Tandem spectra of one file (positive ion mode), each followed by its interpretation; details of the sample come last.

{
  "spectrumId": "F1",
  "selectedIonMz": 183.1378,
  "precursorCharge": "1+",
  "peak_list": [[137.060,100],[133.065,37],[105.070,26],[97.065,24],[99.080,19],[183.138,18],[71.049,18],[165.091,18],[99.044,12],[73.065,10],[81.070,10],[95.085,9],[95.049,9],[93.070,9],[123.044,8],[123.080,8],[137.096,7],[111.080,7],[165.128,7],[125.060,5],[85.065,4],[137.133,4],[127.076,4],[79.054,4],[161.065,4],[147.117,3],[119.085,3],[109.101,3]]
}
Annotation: Ion C11H19O2+, likely [M+H]+ of C11H18O2; structure open. Some main peaks are unassigned, so the spectrum may be mixed. Retention 2.1 min.

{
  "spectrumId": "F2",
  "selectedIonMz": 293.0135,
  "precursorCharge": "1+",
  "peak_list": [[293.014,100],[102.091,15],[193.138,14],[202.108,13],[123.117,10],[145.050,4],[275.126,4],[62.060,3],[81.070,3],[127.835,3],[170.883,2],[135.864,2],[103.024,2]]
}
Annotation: Composition C9H10N4NaO2S2+; not identified further. This ion alone may not settle the call. Retention 2.2 min.

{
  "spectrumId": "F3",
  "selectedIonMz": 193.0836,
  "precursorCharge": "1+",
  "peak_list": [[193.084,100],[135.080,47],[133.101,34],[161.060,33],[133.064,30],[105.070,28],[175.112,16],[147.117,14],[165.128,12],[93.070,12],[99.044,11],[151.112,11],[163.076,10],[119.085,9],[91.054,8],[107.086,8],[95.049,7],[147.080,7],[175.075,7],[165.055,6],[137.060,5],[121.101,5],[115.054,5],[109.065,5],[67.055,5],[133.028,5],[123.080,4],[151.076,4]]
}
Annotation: Ion formula probably C9H14NaO3+. A better scan would help confirm this. Retention 2.1 min.
Peaks: 193.084: precursor; 151.076: C9H11O2+ (H3NaO lost); 137.060: C8H9O2+ (CH5NaO lost); 135.080: C9H11O+ (H3NaO2 lost); 133.064: C9H9O+ (H5NaO2 lost); 123.080: C8H11O+ (CH3NaO2 lost); 119.085: C9H11+ (H3NaO3 lost); 115.054: C9H7+ (H7NaO3 lost); 109.065: C7H9O+ (C2H5NaO2 lost); 107.086: C8H11+ (CH3NaO3 lost); 105.070: C8H9+ (CH5NaO3 lost); 99.044: C5H7O2+ (C4H7NaO lost); 95.049: C6H7O+ (C3H7NaO2 lost); 93.070: C7H9+ (C2H5NaO3 lost); 91.054: C7H7+ (C2H7NaO3 lost); 67.055: C5H7+ (C4H7NaO3 lost)

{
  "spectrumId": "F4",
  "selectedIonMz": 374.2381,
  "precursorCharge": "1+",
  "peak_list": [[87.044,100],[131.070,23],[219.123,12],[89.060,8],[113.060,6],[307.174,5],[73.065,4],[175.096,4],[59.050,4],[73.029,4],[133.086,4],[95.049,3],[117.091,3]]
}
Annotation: Ion formula probably C15H36NO9+. Retention 2.2 min.
Possible structures for C15H32O9 [M+NH4]+ (probability): COC(O)COCCOCCOCCOCCOCCOCCO, p=41%; not listed, p=59%
Peaks: 307.174: C14H27O7+ (CH9NO2 lost); 175.096: C8H15O4+ (C7H21NO5 lost); 131.070: C6H11O3+; 113.060: C6H9O2+; 89.060: C4H9O2+; 87.044: C4H7O2+; 73.065: C4H9O+

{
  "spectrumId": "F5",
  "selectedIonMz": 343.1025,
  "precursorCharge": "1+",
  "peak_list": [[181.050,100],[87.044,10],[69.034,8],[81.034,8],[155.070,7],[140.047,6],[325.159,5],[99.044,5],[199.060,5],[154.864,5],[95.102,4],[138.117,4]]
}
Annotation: [M+H-H2O]+ of C15H20O10; a weak lead is COc1cc(C(=O)OCC2OC(O)C(O)C(O)C2O)cc(OC)c1O or something close to it. Class: Tannins. Retention 2.0 min.
Possible structures for C15H20O10 [M+H-H2O]+ (probability): COc1cc(C(=O)OCC2OC(O)C(O)C(O)C2O)cc(OC)c1O, p=55%; Benzoic acid + 1O, 2MeO, O-Hex, COc1cc(C(=O)OC2OC(CO)C(O)C(O)C2O)cc(OC)c1O, p=5%; not listed, p=40%
Peaks: 199.060: C9H11O5+ (C6H8O4 lost); 181.050: C9H9O4+ (C6H10O5 lost); 155.070: C8H11O3+ (C7H8O6 lost); 99.044: C5H7O2+; 87.044: C4H7O2+; 81.034: C5H5O+; 69.034: C4H5O+

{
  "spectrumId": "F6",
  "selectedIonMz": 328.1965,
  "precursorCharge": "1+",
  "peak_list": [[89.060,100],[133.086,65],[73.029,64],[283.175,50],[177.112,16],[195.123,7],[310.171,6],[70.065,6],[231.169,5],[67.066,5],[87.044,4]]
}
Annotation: [M+NH4]+ of C13H26O8, probably O=COCCOCCOCCOCCOCCOCCO. Class: Carboxylic acids and derivatives. Retention 2.2 min.
Possible structures for C13H26O8 [M+NH4]+ (probability): O=COCCOCCOCCOCCOCCOCCO, p=75%; not listed, p=25%
Peaks: 283.175: C12H27O7+ (CH3NO lost); 195.123: C8H19O5+ (C5H11NO3 lost); 177.112: C8H17O4+ (piece *CCOCCOCCOCCO); 133.086: C6H13O3+ (piece *CCOCCOCCO); 89.060: C4H9O2+ (piece *CCOCCO); 87.044: C4H7O2+; 73.029: C3H5O2+

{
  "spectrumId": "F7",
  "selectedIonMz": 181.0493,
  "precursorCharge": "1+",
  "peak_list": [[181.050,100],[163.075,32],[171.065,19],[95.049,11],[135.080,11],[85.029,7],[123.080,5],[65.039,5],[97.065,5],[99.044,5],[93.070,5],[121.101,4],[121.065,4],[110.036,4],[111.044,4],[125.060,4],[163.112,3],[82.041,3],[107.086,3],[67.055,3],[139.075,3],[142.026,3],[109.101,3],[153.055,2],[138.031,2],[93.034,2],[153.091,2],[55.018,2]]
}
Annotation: Composition C9H9O4+; not identified further. Retention 1.9 min.

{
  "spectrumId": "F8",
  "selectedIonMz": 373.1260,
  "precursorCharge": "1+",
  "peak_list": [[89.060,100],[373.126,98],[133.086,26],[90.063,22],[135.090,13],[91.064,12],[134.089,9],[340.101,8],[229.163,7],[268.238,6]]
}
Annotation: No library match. Tentative formulas, best first: C13H26O10P+ (40% of fragment height). Fragments with one fitting formula: 133.086 C6H13O3+, 89.060 C4H9O2+. Commonly read as 133.086 (polyethylene glycol unit), 89.060 (polyethylene glycol unit), though other structures fit. Retention 2.3 min.

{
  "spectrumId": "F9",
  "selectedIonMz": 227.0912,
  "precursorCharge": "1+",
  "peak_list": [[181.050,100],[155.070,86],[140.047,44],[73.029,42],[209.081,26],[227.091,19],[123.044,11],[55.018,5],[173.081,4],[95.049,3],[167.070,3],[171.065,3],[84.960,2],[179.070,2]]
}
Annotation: [M+H]+ of C11H14O5, probably COc1cc(C(=O)CCO)cc(OC)c1O. Class: Organooxygen compounds. Retention 2.2 min.
Possible structures for C11H14O5 [M+H]+ (probability): COc1cc(C(=O)CCO)cc(OC)c1O, p=73%; not listed, p=27%
Peaks: 227.091: precursor; 209.081: C11H13O4+ (H2O lost); 181.050: C9H9O4+ (C2H6O lost); 155.070: C8H11O3+ (piece *c1cc(OC)c(O)c(OC)c1); 140.047: C7H8O3+•; 123.044: C7H7O2+ (C4H8O3 lost); 73.029: C3H5O2+ (C8H10O3 lost); 55.018: C3H3O+ (C8H12O4 lost)

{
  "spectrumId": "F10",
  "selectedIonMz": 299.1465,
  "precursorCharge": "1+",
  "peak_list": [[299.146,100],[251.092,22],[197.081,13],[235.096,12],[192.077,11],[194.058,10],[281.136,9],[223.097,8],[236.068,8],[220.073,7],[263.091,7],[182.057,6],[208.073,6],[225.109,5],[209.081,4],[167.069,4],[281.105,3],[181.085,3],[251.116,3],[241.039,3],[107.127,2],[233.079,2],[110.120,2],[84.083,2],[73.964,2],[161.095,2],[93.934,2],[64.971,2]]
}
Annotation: Ion formula probably C13H24NaO6+. A better scan would help confirm this. Retention 1.9 min.

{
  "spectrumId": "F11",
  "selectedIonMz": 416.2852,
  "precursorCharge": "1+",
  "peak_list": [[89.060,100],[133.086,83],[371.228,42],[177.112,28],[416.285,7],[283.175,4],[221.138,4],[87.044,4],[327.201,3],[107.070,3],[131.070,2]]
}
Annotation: Ion C18H42NO9+, likely [M+NH4]+ of C18H38O9; structure open. Class: Organooxygen compounds. Retention 2.3 min.
Possible structures for C18H38O9 [M+NH4]+ (probability): 3,6,9,12,15,18,21,24-octaoxahexacosan-1-ol, CCOCCOCCOCCOCCOCCOCCOCCOCCO, p=41%; not listed, p=59%
Peaks: 416.285: precursor; 371.228: C16H35O9+ (C2H7N lost); 283.175: C12H27O7+ (C6H15NO2 lost); 221.138: C10H21O5+ (C8H21NO4 lost); 177.112: C8H17O4+; 133.086: C6H13O3+; 89.060: C4H9O2+

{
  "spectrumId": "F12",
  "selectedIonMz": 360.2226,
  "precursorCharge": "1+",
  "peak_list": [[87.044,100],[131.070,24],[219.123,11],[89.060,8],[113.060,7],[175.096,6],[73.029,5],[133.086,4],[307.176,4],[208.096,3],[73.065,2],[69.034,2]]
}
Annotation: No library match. No confident formula. Fragments with one fitting formula: 131.070 C6H11O3+, 113.060 C6H9O2+, 89.060 C4H9O2+, 87.044 C4H7O2+. Retention 2.1 min.

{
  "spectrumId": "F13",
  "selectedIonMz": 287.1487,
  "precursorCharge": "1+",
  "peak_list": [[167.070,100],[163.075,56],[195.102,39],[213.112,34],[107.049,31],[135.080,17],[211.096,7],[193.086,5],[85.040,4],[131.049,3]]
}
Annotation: [M+H]+ of C14H22O6; best candidate, uncertain: COc1cc(CCCO)cc(OC)c1OC(CO)CO. Retention 2.3 min.
Possible structures for C14H22O6 [M+H]+ (probability): COc1cc(CCCO)cc(OC)c1OC(CO)CO, p=68%; not listed, p=32%
Peaks: 213.112: C11H17O4+ (C3H6O2 lost); 211.096: C11H15O4+ (C3H8O2 lost); 195.102: C11H15O3+ (C3H8O3 lost); 193.086: C11H13O3+ (C3H10O3 lost); 167.070: C9H11O3+ (C5H12O3 lost); 135.080: C9H11O+ (C5H12O5 lost); 107.049: C7H7O+ (C7H16O5 lost)

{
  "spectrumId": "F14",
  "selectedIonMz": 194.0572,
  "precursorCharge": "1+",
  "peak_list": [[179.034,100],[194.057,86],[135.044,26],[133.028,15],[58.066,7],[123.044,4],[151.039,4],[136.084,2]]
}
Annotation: Probably not a sample metabolite as such: calcium adduct ion, CaC4H14N2O4+. Retention 2.0 min.

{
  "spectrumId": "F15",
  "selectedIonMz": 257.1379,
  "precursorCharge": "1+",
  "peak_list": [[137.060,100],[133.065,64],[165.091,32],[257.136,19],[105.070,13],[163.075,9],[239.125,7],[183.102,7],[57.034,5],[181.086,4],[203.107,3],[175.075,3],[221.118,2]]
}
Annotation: [M+H]+ of C13H20O5; best candidate, uncertain: 2-[4-(3-Hydroxypropyl)-2-methoxyphenoxy]-1,3-propanediol, COc1cc(CCCO)ccc1OC(CO)CO. Class: Phenol ethers. Retention 2.1 min.
Possible structures for C13H20O5 [M+H]+ (probability): 2-[4-(3-Hydroxypropyl)-2-methoxyphenoxy]-1,3-propanediol, COc1cc(CCCO)ccc1OC(CO)CO, p=65%; not listed, p=35%
Peaks: 257.136: precursor; 183.102: C10H15O3+ (C3H6O2 lost); 181.086: C10H13O3+ (C3H8O2 lost); 165.091: C10H13O2+ (C3H8O3 lost); 163.075: C10H11O2+ (C3H10O3 lost); 137.060: C8H9O2+ (C5H12O3 lost); 133.065: C9H9O+ (C4H12O4 lost); 105.070: C8H9+ (C5H12O5 lost); 57.034: C3H5O+

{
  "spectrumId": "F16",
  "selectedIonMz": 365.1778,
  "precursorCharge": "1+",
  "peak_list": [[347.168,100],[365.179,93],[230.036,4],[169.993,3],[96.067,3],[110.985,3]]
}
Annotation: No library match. Tentative formulas, best first: C20H29O4S+ (58% of fragment height). Precursor loses H2O to 347.168. Retention 1.9 min.

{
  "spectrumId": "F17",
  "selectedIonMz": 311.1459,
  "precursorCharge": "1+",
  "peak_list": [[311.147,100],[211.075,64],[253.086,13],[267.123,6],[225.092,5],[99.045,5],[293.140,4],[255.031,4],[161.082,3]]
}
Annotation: Ion formula probably C14H24NaO6+. A better scan would help confirm this. Retention 2.1 min.

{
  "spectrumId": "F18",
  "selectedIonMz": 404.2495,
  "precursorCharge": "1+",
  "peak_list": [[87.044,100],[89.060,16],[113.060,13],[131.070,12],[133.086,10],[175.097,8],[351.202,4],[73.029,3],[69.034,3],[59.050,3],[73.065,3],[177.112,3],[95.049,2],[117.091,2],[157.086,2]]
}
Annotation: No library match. No confident formula. Fragments with one fitting formula: 133.086 C6H13O3+, 131.070 C6H11O3+, 113.060 C6H9O2+, 89.060 C4H9O2+, 87.044 C4H7O2+. Commonly read as 89.060 (polyethylene glycol unit), though other structures fit. Retention 2.1 min.

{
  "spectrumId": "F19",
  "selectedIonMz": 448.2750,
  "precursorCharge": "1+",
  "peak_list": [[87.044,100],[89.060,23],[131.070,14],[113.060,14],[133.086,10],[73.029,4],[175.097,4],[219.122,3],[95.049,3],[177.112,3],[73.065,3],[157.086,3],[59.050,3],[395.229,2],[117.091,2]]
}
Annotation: Ion formula probably C18H42NO11+. Retention 2.3 min.
Peaks: 175.097: C8H15O4+; 133.086: C6H13O3+; 131.070: C6H11O3+; 113.060: C6H9O2+; 89.060: C4H9O2+; 87.044: C4H7O2+; 73.029: C3H5O2+

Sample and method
Species: Homo sapiens
Acquired on: Q Exactive
Preparation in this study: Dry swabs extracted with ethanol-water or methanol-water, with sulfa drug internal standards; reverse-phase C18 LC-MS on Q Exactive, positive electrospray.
Clinical group: Staphylococcus aureus device infection
Material: nasal cavity swab
Time: day 12
Extract: ethanol-water (1:1)
Method: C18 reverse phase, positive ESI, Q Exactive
Treatment: bacteriophage therapy with antibiotics
Dataset: Bacteriophage
Tags: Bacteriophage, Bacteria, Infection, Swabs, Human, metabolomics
